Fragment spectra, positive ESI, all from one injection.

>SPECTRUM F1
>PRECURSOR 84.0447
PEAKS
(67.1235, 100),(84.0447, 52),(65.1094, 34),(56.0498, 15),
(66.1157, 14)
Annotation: Ion formula C4H6NO+; adduct and structure open. This scan alone may not settle the call. Much of the strong signal is not assigned to this ion. The spectrum may be mixed. RT 319 s. Collision energy 40.

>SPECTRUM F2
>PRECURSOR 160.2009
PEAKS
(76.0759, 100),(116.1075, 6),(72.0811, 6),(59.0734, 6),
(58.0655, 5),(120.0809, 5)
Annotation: Unknown. RT 325 s. Collision energy 40.

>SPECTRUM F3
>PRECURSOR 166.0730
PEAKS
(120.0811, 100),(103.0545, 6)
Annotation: Best ion formula, uncertain: C6H8N5O+. Much of the strong signal is not assigned to this ion. The spectrum may be mixed. RT 317 s. Collision energy 40.

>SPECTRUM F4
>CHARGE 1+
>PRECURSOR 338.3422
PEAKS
(338.3426, 100) (precursor),(69.0702, 29) (C5H9+),(83.0858, 24) (C6H11+),(321.3157, 21) (C22H41O+),
(97.1014, 21) (C7H13+),(57.0703, 19) (C4H9+),(95.0858, 15) (C7H11+),(303.3047, 13) (C22H39+),
(55.0547, 13) (C4H7+),(81.0703, 13) (C6H9+)
Annotation: Likely formula C22H43NO ([M+H]+, ion C22H44NO+). Class: Fatty Acyls. (p = 0.94). RT 316 s. Collision energy 40.

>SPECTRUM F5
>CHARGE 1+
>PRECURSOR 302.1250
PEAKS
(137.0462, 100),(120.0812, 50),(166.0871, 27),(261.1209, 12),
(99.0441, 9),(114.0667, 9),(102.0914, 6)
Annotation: Small ions: 166.0871 C9H12NO2+, 137.0462 C5H5N4O+, 120.0812 C8H10N+, 114.0667 C4H8N3O+, 102.0914 C5H12NO+, 99.0441 C5H7O2+. Candidate ion formulas, none certain: C14H16N5O3+, score 0.50. RT 315 s. Collision energy 40.

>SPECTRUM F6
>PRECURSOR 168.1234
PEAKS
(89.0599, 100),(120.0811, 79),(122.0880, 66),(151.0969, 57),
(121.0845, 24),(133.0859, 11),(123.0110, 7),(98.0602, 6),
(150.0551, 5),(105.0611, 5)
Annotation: Likely Triethylene glycol, OCCOCCOCCO (C6H14O4, [M+NH4]+). RT 324 s. Collision energy 40.

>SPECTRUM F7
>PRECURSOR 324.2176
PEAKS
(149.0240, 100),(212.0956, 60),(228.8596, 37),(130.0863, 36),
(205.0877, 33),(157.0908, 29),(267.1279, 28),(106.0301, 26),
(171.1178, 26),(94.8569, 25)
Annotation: Ion formula C18H30NO4+; adduct and structure open. Much of the strong signal is not assigned to this ion. RT 307 s. Collision energy 40.

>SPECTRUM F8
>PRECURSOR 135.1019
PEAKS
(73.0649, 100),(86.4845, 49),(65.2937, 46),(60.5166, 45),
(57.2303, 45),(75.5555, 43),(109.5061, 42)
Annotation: Ion formula C6H15O3+; adduct and structure open. This scan alone may not settle the call. Much of the strong signal is not assigned to this ion. RT 321 s. Collision energy 40.

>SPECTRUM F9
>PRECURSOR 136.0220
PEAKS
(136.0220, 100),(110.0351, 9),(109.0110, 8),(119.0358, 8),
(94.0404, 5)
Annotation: Best ion formula, uncertain: C7H6NS+. RT 311 s. Collision energy 40.

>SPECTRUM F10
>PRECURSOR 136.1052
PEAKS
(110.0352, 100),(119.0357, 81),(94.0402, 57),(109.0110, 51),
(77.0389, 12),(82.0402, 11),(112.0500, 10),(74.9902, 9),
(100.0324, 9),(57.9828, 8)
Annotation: Best ion formula, uncertain: C6H15O3+. The selected precursor is its M+1 isotope peak. The spectrum may be mixed. RT 314 s. Collision energy 40.

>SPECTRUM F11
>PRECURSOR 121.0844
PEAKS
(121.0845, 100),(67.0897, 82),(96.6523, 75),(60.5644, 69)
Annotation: Ion formula C8H10N+; adduct and structure open. The selected precursor is its M+1 isotope peak. The spectrum may be mixed. RT 311 s. Collision energy 40.

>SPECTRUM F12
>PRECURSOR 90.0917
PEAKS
(72.0810, 100) (C4H10N+),(90.0915, 67) (precursor),(80.0981, 4),(55.4808, 4),
(52.6124, 4),(69.7325, 4)
Annotation: Likely Dimethylethanolamine, CN(C)CCO (C4H11NO, [M+H]+). Class: Organonitrogen compounds. This scan alone may not settle the call. (p = 0.72). RT 324 s. Collision energy 40.
Ranked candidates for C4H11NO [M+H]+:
0.72 Dimethylethanolamine, CN(C)CCO
0.28 other

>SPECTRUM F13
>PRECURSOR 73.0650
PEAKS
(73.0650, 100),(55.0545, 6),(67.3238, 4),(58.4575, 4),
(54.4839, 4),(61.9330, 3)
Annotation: Ion formula C4H9O+; adduct and structure open. This scan alone may not settle the call. RT 320 s. Collision energy 40.

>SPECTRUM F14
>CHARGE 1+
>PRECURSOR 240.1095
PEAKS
(104.0709, 100) (C4H10NO2+),(137.0462, 62) (C5H5N4O+),(194.1373, 46),(195.1234, 31),
(89.0599, 27) (C4H9O2+),(240.1064, 24),(86.0602, 21) (C4H8NO+),(222.1317, 16),
(133.0862, 15),(170.1291, 13)
Annotation: Best ion formula, uncertain: C9H14N5O3+. (p = 0.51) The spectrum may be mixed. RT 313 s. Collision energy 40.

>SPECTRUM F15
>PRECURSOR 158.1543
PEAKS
(158.1543, 100) (precursor),(102.0915, 29) (C5H12NO+),(111.0813, 17),(116.9622, 11),
(114.0918, 11) (C6H12NO+),(112.0760, 10),(57.0702, 10) (C4H9+),(72.0809, 10) (C4H10N+),
(58.0655, 10) (C3H8N+),(75.9356, 9)
Annotation: Likely formula C9H19NO ([M+H]+, ion C9H20NO+). (p = 0.85) The spectrum may be mixed. RT 325 s. Collision energy 40.

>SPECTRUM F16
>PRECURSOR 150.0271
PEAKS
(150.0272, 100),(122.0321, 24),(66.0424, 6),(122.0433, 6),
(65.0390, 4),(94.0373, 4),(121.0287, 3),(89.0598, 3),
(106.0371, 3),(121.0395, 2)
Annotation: Precursor loses CO to 122.0321, CO2 to 106.0371. RT 301 s. Collision energy 40.

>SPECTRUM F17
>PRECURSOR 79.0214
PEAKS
(79.0214, 100) (precursor),(63.9980, 53),(61.0110, 18) (C2H5S+),(62.0189, 4)
Annotation: [M+H]+ of C2H6OS; probably Dimethyl sulfoxide, C[S+](C)[O-] or a near isomer. (p = 0.87). RT 322 s. Collision energy 40.
Ranked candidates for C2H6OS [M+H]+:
0.45 Dimethyl sulfoxide, C[S+](C)[O-]
0.55 other

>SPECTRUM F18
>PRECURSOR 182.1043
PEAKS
(137.0463, 100) (C5H5N4O+),(139.1234, 13)
Annotation: Likely formula C7H11N5O ([M+H]+, ion C7H12N5O+). (p = 0.78). RT 303 s. Collision energy 40.

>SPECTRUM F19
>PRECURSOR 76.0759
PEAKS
(59.0733, 100),(58.0655, 89) (C3H8N+),(76.0759, 63) (precursor)
Annotation: [M+H]+ of C3H9NO: Trimethylamine N-oxide, C[N+](C)(C)[O-]. Class: Organonitrogen compounds. (p = 0.90). RT 316 s. Collision energy 40.
Ranked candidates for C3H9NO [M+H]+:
0.90 Trimethylamine N-oxide, C[N+](C)(C)[O-]
0.10 other

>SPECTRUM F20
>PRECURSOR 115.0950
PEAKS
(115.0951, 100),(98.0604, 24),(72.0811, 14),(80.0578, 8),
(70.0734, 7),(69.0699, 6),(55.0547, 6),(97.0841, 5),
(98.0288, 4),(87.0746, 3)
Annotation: Precursor loses H2O + NH3 to 80.0578. The spectrum may be mixed. RT 325 s. Collision energy 40.

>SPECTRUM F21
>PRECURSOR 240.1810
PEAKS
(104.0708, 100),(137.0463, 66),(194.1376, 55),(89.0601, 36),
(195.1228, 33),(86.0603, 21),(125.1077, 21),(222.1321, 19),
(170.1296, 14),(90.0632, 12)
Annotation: Best ion formula, uncertain: C10H26NO5+. This spectrum alone may not be enough to confirm it. The spectrum may be mixed. RT 312 s. Collision energy 40.

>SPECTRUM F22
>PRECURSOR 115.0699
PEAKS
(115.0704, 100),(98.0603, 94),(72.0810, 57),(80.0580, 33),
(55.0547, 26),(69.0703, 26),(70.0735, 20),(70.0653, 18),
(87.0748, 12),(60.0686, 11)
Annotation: Best ion formula, uncertain: C4H8N3O+. The selected precursor is its M+1 isotope peak. The spectrum may be mixed. RT 306 s. Collision energy 40.

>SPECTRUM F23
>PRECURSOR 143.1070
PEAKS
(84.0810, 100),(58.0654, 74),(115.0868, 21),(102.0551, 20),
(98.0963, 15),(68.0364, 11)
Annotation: Small ions: 115.0868 C5H11N2O+, 98.0963 C6H12N+, 84.0810 C5H10N+. The spectrum may be mixed. RT 323 s. Collision energy 40.

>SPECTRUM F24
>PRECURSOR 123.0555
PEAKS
(123.0556, 100) (precursor),(81.0451, 20) (C4H5N2+),(81.0701, 17),(80.0499, 14) (C5H6N+),
(95.0608, 9) (C5H7N2+),(91.0708, 5)
Annotation: Likely formula C6H6N2O ([M+H]+, ion C6H7N2O+). (p = 0.88). RT 324 s. Collision energy 40.
Ranked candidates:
0.41 2-Acetylpyrazine, CC(=O)c1cnccn1 as [M+H]+
0.08 gaboxadol, Oc1noc2c1CCNC2 as [M+H-H2O]+
0.07 3-methylidene-1H-1,4-diazepin-2-one, C=C1N=CC=CNC1=O as [M+H]+
0.06 1-pyrazin-2-ylethenol, C=C(O)c1cnccn1 as [M+H]+
0.38 other

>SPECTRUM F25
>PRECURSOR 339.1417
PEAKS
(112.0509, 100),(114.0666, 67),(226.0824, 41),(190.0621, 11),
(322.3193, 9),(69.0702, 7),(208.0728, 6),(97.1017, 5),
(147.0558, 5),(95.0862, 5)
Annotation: Small ions: 114.0666 C4H8N3O+, 112.0509 C4H6N3O+, 97.1017 C7H13+, 69.0702 C5H9+. Candidate ion formulas, none certain: C13H19N6O5+, score 0.41. RT 304 s. Collision energy 40.

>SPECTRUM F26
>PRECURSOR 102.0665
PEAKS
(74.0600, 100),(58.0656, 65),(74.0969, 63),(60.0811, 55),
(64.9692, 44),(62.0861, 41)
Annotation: Likely formula C3H7N3O ([M+H]+, ion C3H8N3O+). RT 323 s. Collision energy 40.

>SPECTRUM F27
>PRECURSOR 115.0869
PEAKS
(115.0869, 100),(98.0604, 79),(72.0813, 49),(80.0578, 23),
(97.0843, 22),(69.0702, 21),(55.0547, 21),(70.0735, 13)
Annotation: Precursor loses NH3 to 98.0604, HNCO to 72.0813. Candidate ion formulas, none certain: C5H11N2O+, score 0.88. The first would be C5H10N2O as [M+H]+. Assuming C5H11N2O+: fragments: 98.0604 C5H8NO+, 72.0813 C4H10N+, 55.0547 C4H7+. The spectrum may be mixed. RT 313 s. Collision energy 40.

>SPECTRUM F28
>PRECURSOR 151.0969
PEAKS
(89.0600, 100) (C4H9O2+),(76.0759, 24)
Annotation: Likely formula C6H14O4 ([M+H]+, ion C6H15O4+). (p = 0.77). RT 318 s. Collision energy 40.
Ranked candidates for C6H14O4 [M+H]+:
0.41 Triethylene glycol, OCCOCCOCCO
0.59 other

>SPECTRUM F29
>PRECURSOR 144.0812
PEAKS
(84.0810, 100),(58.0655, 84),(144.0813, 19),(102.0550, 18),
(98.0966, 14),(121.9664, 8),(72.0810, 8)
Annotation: Ion formula C10H10N+; adduct and structure open. Another ion of the same compound would help confirm this. The spectrum may be mixed. RT 322 s. Collision energy 40.

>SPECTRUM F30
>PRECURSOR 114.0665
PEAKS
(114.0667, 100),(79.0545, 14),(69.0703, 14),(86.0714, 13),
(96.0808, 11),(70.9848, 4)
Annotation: Ion formula C4H8N3O+; adduct and structure open. This scan alone may not settle the call. RT 315 s. Collision energy 40.

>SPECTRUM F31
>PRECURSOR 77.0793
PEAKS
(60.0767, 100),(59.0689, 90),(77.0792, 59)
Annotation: Ion formula C3H10NO+; adduct and structure open. The selected precursor is its M+1 isotope peak. RT 304 s. Collision energy 40.

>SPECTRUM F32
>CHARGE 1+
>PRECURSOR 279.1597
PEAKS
(149.0240, 100) (C8H5O3+),(150.0272, 87),(57.0704, 17) (C4H9+),(239.1389, 11),
(255.8085, 7),(85.0286, 7) (C4H5O2+),(110.1332, 6),(146.9005, 6),
(113.0601, 5) (C6H9O2+)
Annotation: Likely formula C16H22O4 ([M+H]+, ion C16H23O4+). Class: Benzene and substituted derivatives. (p = 0.96). RT 302 s. Collision energy 40.
Ranked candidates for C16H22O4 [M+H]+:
0.30 Dibutyl phthalate, CCCCOC(=O)c1ccccc1C(=O)OCCCC
0.09 Diisobutyl phthalate, CC(C)COC(=O)c1ccccc1C(=O)OCC(C)C
0.61 other

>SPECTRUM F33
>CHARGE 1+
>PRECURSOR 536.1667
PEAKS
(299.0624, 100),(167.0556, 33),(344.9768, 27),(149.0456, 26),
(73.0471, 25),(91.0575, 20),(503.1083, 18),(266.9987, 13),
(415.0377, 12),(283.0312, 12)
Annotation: Reads as siloxane background ion. (p = 0.95). RT 323 s. Collision energy 40.

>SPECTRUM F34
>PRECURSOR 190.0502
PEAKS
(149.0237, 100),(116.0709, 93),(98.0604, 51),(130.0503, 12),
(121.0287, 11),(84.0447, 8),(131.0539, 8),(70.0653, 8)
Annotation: Best ion formula, uncertain: C10H8NO3+. The spectrum may be mixed. RT 317 s. Collision energy 40.

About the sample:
Mass spectrometer: Thermo Q Exactive HF-X Orbitrap
Run type: pooled QC
Method: positive ion data-dependent MS/MS
Run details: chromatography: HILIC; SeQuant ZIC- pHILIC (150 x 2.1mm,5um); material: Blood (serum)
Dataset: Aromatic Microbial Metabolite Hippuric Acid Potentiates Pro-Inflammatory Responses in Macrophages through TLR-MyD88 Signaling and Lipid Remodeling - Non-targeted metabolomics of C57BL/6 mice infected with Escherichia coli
